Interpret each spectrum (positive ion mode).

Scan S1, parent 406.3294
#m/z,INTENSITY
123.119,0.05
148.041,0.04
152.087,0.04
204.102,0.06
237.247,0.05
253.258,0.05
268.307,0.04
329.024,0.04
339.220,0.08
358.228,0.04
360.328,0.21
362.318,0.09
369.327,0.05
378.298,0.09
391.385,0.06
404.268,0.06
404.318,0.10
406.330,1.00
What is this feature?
Neutral losses: C2H4 to 378.298, CH2O2 to 360.328. Tentative composition C25H44NO3+. This scan alone may not settle the call. Retention 7.6 min.

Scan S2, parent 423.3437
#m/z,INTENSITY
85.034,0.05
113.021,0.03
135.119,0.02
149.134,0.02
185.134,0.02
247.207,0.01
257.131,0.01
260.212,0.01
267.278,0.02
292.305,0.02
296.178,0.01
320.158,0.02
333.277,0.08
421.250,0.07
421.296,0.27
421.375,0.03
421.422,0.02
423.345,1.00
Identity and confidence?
The ion is C24H48NaO4+. This ion alone may not settle the call. Retention 7.7 min.

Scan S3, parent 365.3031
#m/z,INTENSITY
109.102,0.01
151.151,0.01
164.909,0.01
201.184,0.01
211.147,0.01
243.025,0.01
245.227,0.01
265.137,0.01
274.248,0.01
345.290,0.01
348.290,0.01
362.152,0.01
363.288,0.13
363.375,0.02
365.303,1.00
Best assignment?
Ranked ion formulas (unconfirmed): C23H41O3+ (score 0.20, explains 36%). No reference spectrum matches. Retention 7.5 min.

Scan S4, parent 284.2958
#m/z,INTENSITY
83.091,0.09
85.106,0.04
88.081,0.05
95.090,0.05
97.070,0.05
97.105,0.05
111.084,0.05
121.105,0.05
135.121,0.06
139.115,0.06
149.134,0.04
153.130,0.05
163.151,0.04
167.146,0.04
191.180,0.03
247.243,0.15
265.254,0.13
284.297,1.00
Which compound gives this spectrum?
Tentative composition C18H38NO+. This scan alone may not settle the call. Retention 7.6 min.

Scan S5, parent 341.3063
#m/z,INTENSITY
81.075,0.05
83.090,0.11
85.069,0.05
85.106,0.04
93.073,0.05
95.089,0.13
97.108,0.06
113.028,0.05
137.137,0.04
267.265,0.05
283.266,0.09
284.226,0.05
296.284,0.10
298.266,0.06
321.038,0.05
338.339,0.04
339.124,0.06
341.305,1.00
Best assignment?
Tentative composition C21H41O3+. This scan alone may not settle the call. Retention 7.7 min.

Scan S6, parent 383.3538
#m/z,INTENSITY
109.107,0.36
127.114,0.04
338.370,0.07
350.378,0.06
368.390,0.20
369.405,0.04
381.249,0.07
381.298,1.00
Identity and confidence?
The ion is C24H47O3+. This scan alone may not settle the call. Much of the strong signal is not assigned to this ion. Retention 7.7 min.

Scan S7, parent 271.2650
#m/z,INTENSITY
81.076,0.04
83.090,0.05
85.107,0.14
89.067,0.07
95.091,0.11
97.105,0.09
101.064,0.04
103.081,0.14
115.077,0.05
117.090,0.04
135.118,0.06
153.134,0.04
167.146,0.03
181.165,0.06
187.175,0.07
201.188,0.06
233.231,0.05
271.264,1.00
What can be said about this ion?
Assigned ions: 135.118 C10H15+, 115.077 C6H11O2+. Tentative composition C17H35O2+. Retention 7.7 min.

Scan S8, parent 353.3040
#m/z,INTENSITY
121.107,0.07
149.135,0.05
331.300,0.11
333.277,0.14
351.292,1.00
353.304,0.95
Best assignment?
Tentative composition C22H41O3+. This scan alone may not settle the call. Retention 7.7 min.

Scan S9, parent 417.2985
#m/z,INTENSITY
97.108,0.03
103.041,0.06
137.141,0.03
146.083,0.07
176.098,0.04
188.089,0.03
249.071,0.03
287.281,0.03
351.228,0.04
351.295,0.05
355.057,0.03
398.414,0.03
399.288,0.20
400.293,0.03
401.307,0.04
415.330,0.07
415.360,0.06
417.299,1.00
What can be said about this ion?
Neutral losses: H2O to 399.288. Tentative composition C24H42NaO4+. This ion alone may not settle the call. Retention 7.5 min.

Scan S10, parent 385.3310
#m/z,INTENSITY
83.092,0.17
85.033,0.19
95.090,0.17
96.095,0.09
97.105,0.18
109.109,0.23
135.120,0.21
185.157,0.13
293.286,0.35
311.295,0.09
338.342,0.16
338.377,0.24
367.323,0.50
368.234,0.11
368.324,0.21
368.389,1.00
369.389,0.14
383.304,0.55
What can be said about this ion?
Neutral losses: H2O to 367.323. Fragments: 367.323 C23H43O3+, 293.286 C20H37O+. Tentative composition C23H45O4+. Much of the strong signal is not assigned to this ion. Retention 7.7 min.

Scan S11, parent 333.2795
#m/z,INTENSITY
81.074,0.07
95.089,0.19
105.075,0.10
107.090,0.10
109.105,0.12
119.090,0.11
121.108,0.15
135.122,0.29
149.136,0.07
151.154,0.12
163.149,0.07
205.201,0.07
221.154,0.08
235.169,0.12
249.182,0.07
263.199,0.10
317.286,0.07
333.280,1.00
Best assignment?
Main product ions: 235.169 C15H23O2+, 221.154 C14H21O2+, 163.149 C12H19+. Tentatively the lipid FA 22:4 (C22H36O2, [M+H]+). Retention 7.5 min.

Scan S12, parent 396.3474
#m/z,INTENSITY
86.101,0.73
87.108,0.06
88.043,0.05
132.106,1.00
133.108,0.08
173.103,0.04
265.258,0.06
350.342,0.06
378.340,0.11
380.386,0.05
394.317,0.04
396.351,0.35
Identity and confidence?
Neutral losses: H2O to 378.340. The ion is C24H46NO3+. This scan alone may not settle the call. Much of the strong signal is not assigned to this ion. Retention 7.5 min.

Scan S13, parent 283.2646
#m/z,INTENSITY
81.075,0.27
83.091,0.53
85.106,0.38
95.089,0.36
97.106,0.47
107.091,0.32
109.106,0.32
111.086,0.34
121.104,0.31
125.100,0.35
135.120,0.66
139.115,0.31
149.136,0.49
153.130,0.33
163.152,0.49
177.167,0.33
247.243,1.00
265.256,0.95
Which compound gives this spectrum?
Neutral losses: H2O to 265.256, 2 H2O to 247.243. Fragments: 265.256 C18H33O+, 247.243 C18H31+. Likely formula C18H34O2 ([M+H]+, ion C18H35O2+). Much of the strong signal is not assigned to this ion. Retention 7.6 min.

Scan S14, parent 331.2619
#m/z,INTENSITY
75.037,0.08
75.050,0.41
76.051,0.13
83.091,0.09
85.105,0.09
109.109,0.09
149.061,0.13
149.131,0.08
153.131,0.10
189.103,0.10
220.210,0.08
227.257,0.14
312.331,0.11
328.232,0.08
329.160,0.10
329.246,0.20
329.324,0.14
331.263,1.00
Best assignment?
Tentative composition C22H35O2+. This scan alone may not settle the call. Retention 7.7 min.

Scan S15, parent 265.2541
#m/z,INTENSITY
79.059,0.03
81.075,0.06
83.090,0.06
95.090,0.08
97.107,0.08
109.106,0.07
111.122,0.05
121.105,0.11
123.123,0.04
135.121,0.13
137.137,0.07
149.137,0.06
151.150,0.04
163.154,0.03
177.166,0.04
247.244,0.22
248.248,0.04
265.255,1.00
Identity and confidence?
Neutral losses: H2O to 247.244. The ion is C18H33O+. This scan alone may not settle the call. Retention 7.6 min.

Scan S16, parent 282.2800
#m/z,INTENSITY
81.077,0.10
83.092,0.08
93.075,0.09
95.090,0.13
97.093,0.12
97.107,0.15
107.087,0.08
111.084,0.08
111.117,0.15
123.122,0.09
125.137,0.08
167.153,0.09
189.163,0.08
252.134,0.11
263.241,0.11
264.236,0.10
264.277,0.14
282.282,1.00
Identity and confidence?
Peaks explained: 111.117 C8H15+, 107.087 C8H11+. Tentative composition C18H36NO+. Retention 7.8 min.

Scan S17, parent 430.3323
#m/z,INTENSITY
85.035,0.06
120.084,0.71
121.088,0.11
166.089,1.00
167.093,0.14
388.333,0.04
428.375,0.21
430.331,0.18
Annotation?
The ion is C27H44NO3+. This scan alone may not settle the call. Much of the strong signal is not assigned to this ion. Retention 7.5 min.

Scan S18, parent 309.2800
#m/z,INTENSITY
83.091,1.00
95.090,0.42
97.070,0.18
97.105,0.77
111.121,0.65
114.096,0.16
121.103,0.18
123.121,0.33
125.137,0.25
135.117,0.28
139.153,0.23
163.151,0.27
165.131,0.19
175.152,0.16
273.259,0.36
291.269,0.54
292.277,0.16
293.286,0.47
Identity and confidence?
Neutral losses: H2O to 291.269, 2 H2O to 273.259. Fragment formulas: 291.269 C20H35O+, 273.259 C20H33+, 135.117 C10H15+, 121.103 C9H13+. The ion is C20H37O2+. Much of the strong signal is not assigned to this ion. Retention 7.7 min.

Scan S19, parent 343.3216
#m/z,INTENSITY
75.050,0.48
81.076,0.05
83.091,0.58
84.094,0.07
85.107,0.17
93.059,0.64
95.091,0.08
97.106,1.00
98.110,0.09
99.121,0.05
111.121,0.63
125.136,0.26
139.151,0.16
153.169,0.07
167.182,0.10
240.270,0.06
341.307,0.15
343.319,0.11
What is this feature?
Tentative composition C21H43O3+. This scan alone may not settle the call. Much of the strong signal is not assigned to this ion. Retention 7.5 min.

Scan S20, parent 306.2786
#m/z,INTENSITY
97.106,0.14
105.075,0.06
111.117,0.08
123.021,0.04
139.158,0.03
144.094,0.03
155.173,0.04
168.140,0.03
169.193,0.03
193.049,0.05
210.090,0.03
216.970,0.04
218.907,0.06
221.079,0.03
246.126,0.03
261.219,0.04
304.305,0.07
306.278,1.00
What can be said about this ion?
The ion is C18H37NNaO+. This ion alone may not settle the call. Retention 7.6 min.

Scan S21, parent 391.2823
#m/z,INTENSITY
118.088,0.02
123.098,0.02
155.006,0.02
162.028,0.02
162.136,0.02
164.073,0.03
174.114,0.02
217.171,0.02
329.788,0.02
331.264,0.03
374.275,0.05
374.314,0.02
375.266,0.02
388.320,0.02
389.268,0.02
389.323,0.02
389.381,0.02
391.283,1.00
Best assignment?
Neutral losses: C2H4O2 to 331.264. No formula scored well. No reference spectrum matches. Retention 7.8 min.

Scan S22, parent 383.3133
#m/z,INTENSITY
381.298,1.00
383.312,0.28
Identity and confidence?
Tentative composition C23H43O4+. This ion alone may not settle the call. Retention 7.5 min.

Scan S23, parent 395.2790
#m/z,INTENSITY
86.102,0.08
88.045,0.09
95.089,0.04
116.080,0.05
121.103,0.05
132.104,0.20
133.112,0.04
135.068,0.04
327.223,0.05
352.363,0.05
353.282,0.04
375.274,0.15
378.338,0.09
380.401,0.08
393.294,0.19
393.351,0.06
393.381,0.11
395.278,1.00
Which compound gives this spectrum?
Neutral losses: HF to 375.274. No formula scored well. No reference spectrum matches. Retention 7.6 min.

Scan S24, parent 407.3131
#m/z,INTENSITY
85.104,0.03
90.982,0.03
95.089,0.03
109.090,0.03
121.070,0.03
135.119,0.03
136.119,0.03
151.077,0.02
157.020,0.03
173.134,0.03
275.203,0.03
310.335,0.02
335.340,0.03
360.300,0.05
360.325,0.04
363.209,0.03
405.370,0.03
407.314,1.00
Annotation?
Tentative composition C23H44NaO4+. This ion alone may not settle the call. Retention 7.7 min.

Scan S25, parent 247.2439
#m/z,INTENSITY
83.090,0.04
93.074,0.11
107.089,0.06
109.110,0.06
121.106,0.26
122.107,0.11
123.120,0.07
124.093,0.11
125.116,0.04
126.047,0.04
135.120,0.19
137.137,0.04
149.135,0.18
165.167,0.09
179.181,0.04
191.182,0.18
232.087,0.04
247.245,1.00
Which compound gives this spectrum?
Neutral losses: C4H8 to 191.182, C5H8 to 179.181. Tentative composition C18H31+. This scan alone may not settle the call. Retention 7.5 min.

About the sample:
Organism: Homo sapiens
Instrument: impact
Extract: ethanol-water (9:1)
Clinical group: healthy
Method: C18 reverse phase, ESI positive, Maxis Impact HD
Material: feces
Time: day 2
Data set: Malawi Legume Study
Tags: Stool, metabolomics
